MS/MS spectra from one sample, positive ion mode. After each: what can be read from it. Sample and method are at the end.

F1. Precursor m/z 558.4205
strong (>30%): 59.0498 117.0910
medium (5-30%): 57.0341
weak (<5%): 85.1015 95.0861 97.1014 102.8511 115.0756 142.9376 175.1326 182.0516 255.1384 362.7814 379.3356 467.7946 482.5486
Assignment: [M+NH4]+ of C27H56O10; best candidate, uncertain: PPG (9), CC(O)COC(C)COC(C)COC(C)COC(C)COC(C)COC(C)COC(C)COC(C)CO. Class: Organooxygen compounds. (p = 0.58). Observed at 34.6 min.
Peak assignments: 57.0341 C3H5O+; 59.0498 C3H7O+; 115.0756 C6H11O2+; 117.0910 C6H13O2+
Possible structures for C27H56O10 [M+NH4]+ (probability): 0.58 PPG (9), CC(O)COC(C)COC(C)COC(C)COC(C)COC(C)COC(C)COC(C)COC(C)CO; 0.42 something else

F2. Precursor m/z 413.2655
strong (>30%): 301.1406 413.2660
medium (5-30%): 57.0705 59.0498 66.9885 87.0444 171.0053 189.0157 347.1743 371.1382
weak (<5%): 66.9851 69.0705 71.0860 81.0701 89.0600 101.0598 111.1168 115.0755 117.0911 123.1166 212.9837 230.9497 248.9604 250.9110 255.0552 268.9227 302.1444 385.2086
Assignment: The ion is C24H38NaO4+. Observed at 34.6 min.

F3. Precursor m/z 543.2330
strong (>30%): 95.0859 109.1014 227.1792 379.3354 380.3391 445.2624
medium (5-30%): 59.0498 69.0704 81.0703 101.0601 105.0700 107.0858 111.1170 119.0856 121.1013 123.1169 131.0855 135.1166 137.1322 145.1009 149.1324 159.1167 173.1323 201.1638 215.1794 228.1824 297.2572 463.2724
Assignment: Low-mass fragments fit 173.1323 C13H17+, 159.1167 C12H15+, 149.1324 C11H17+, 135.1166 C10H15+, 131.0855 C10H11+, 123.1169 C9H15+, 121.1013 C9H13+, 119.0856 C9H11+, 111.1170 C8H15+, 109.1014 C8H13+, 107.0858 C8H11+, 105.0700 C8H9+, 101.0601 C5H9O2+, 95.0859 C7H11+, 81.0703 C6H9+, 69.0704 C5H9+, 59.0498 C3H7O+. Observed at 34.6 min.

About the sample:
Source: Bathymodiolus brooksi
Mass spectrometer: Q Exactive
Preparation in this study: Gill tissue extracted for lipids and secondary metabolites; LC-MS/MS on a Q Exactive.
Material: gill tissue
Study: Bathymodiolus comp
Keywords: metabolomics
